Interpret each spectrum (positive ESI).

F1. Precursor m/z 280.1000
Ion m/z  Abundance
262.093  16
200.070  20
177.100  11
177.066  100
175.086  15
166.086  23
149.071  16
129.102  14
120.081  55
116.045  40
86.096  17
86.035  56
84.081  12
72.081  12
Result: Low-mass fragments fit 120.081 C8H10N+, 86.096 C5H12N+, 84.081 C5H10N+, 72.081 C4H10N+. Possible markers: 120.081 (phenylalanine immonium), 86.096 (leucine or isoleucine immonium). Formula: undetermined. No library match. Retention 0.9 min.

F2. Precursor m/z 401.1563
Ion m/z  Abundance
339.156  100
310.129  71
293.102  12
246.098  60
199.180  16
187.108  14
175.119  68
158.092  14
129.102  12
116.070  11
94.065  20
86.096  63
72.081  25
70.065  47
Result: Low-mass fragments fit 158.092 C6H12N3O2+, 129.102 C6H13N2O+, 116.070 C5H10NO2+, 94.065 C6H8N+, 86.096 C5H12N+, 72.081 C4H10N+, 70.065 C4H8N+. Possible markers: 86.096 (leucine or isoleucine immonium), 70.065 (proline immonium). Ranked ion formulas (unconfirmed): C18H21N6O5+ (93% of fragment height). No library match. Retention 0.5 min.

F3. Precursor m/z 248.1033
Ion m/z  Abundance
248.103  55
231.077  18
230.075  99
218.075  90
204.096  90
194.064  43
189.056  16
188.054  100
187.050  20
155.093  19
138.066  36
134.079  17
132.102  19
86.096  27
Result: Low-mass fragments fit 155.093 C6H11N4O+, 138.066 C6H8N3O+, 132.102 C6H14NO2+, 86.096 C5H12N+. Possible markers: 86.096 (leucine or isoleucine immonium). Formula: undetermined. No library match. Retention 0.6 min.

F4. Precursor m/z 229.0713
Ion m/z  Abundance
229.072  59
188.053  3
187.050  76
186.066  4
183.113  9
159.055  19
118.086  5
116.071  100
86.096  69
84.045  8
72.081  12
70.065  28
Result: Low-mass fragments fit 84.045 C4H6NO+, 70.065 C4H8N+. Possible markers: 70.065 (proline immonium). Formula: undetermined. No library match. Retention 0.8 min.

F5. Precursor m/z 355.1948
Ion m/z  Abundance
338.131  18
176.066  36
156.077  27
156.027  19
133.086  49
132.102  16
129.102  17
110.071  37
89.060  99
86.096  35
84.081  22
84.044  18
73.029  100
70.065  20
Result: Low-mass fragments fit 156.077 C6H10N3O2+, 133.086 C6H13O3+, 132.102 C6H14NO2+, 129.102 C6H13N2O+, 110.071 C5H8N3+, 89.060 C4H9O2+, 86.096 C5H12N+, 84.081 C5H10N+, 84.044 C4H6NO+, 73.029 C3H5O2+, 70.065 C4H8N+. Possible markers: 133.086 (polyethylene glycol unit), 110.071 (histidine immonium), 89.060 (polyethylene glycol unit). Formula: undetermined. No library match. Retention 0.4 min.

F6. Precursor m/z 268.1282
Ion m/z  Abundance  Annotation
268.125  8
158.081  100  C7H12NO3+
152.057  14
136.062  19
130.086  8  C6H12NO2+
128.070  7  C6H10NO2+
120.081  20  C8H10N+
110.060  7  C6H8NO+
98.060  6  C5H8NO+
89.060  7  C4H9O2+
86.096  6  C5H12N+
84.044  8  C4H6NO+
73.029  7  C3H5O2+
70.065  7  C4H8N+
Result: Tentative composition C12H18N3O4+. Retention 0.4 min.

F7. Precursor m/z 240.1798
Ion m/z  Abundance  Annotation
195.123  27  C8H19O5+ (loss of C2H7N)
177.112  6  C8H17O4+ (loss of C2H9NO)
151.096  5  C6H15O4+ (loss of C4H11NO)
134.089  4
133.086  38
129.102  5
120.081  5
107.070  4
94.029  6
90.063  9
89.060  100  C4H9O2+
86.096  4
84.081  3
73.029  20  C3H5O2+
Result: Tentatively 3,6,9,12-Tetraoxatetradecan-1-ol, CCOCCOCCOCCOCCO (C10H22O5, [M+NH4]+). Class: Organooxygen compounds. Retention 0.7 min.
Structure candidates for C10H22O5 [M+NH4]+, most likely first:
  3,6,9,12-Tetraoxatetradecan-1-ol, CCOCCOCCOCCOCCO, p=54%
  other, p=46%

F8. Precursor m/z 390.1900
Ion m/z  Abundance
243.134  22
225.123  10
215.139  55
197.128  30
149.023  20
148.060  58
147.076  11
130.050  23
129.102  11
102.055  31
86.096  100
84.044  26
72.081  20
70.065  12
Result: Low-mass fragments fit 147.076 C5H11N2O3+, 130.050 C5H8NO3+, 129.102 C6H13N2O+, 102.055 C4H8NO2+, 86.096 C5H12N+, 84.044 C4H6NO+, 72.081 C4H10N+, 70.065 C4H8N+. Possible markers: 86.096 (leucine or isoleucine immonium), 84.044 (glutamate or glutamine fragment). Formula: undetermined. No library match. Retention 0.5 min.

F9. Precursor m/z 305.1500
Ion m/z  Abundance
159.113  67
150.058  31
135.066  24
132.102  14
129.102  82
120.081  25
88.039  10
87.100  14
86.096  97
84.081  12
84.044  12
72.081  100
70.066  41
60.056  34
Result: Low-mass fragments fit 159.113 C7H15N2O2+, 132.102 C6H14NO2+, 129.102 C6H13N2O+, 120.081 C8H10N+, 88.039 C3H6NO2+, 86.096 C5H12N+, 84.081 C5H10N+, 84.044 C4H6NO+, 72.081 C4H10N+, 70.066 C4H8N+. Possible markers: 120.081 (phenylalanine immonium), 86.096 (leucine or isoleucine immonium), 70.066 (proline immonium). Formula: undetermined. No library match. Retention 0.8 min.

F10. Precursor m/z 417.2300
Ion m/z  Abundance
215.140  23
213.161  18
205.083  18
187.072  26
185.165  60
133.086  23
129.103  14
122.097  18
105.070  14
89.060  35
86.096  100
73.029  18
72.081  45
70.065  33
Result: Low-mass fragments fit 133.086 C6H13O3+, 129.103 C6H13N2O+, 122.097 C8H12N+, 105.070 C8H9+, 89.060 C4H9O2+, 86.096 C5H12N+, 73.029 C3H5O2+, 72.081 C4H10N+, 70.065 C4H8N+. Possible markers: 133.086 (polyethylene glycol unit), 89.060 (polyethylene glycol unit), 86.096 (leucine or isoleucine immonium). Formula: undetermined. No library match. Retention 0.7 min.

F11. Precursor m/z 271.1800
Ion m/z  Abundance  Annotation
248.901  11
232.140  6
211.144  5
197.104  6
192.911  11
185.164  13
129.102  11  C6H13N2O+
116.071  18
112.087  6
86.096  100  C5H12N+
84.960  20
84.081  12  C5H10N+
72.081  26  C4H10N+
70.065  30  C4H8N+
Result: Likely formula C17H22N2O ([M+H]+, ion C17H23N2O+). This scan alone may not settle the call. Retention 0.8 min.

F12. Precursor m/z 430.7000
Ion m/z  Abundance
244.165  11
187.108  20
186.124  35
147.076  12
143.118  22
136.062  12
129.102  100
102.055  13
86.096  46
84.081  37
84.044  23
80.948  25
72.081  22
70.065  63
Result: Low-mass fragments fit 147.076 C5H11N2O3+, 143.118 C7H15N2O+, 136.062 C5H6N5+, 129.102 C6H13N2O+, 102.055 C4H8NO2+, 86.096 C5H12N+, 84.081 C5H10N+, 84.044 C4H6NO+, 72.081 C4H10N+, 70.065 C4H8N+. Possible markers: 86.096 (leucine or isoleucine immonium), 84.081 (lysine or pipecolate immonium), 84.044 (glutamate or glutamine fragment). Formula: undetermined. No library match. Retention 0.4 min.

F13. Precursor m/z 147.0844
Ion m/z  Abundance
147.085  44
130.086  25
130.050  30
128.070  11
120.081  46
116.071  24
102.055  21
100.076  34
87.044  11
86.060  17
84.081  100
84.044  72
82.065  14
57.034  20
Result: Low-mass fragments fit 84.081 C5H10N+, 57.034 C3H5O+. Possible markers: 84.081 (lysine or pipecolate immonium). Formula: undetermined. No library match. Retention 0.4 min.

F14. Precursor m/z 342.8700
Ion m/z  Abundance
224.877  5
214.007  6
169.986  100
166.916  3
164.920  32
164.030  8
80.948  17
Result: Reads as inorganic or metal-containing ion. Retention 0.3 min.

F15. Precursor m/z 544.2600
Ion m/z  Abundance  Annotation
375.160  5
374.155  83  C15H24N3O8+
356.145  3
277.101  5
259.092  24  C10H15N2O6+
241.082  10  C10H13N2O5+
227.103  49  C10H15N2O4+
199.108  42  C9H15N2O3+
171.113  4  C8H15N2O2+
143.118  5  C7H15N2O+
129.102  3
84.044  5  C4H6NO+
72.081  12  C4H10N+
70.065  100  C4H8N+
Result: [M+H]+ of C23H37N5O10; a weak lead is CC(NC(=O)C(N)C(C)C)C(=O)N1CCCC1C(=O)NC(CCC(=O)O)C(=O)NC(CCC(=O)O)C(=O)O or something close to it. Class: Polypeptides. Retention 0.5 min.
Structure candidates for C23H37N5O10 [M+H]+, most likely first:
  CC(NC(=O)C(N)C(C)C)C(=O)N1CCCC1C(=O)NC(CCC(=O)O)C(=O)NC(CCC(=O)O)C(=O)O, p=61%
  CC(N)C(=O)NC(C(=O)N1CCCC1C(=O)NC(CCC(=O)O)C(=O)NC(CCC(=O)O)C(=O)O)C(C)C (in silico), p=5%
  other, p=34%

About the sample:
Source given for the study: environmental samples
MS platform: Q Exactive
Preparation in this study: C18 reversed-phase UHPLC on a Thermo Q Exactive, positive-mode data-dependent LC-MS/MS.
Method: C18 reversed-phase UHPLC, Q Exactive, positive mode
Title: EMP 500 Metabolomics
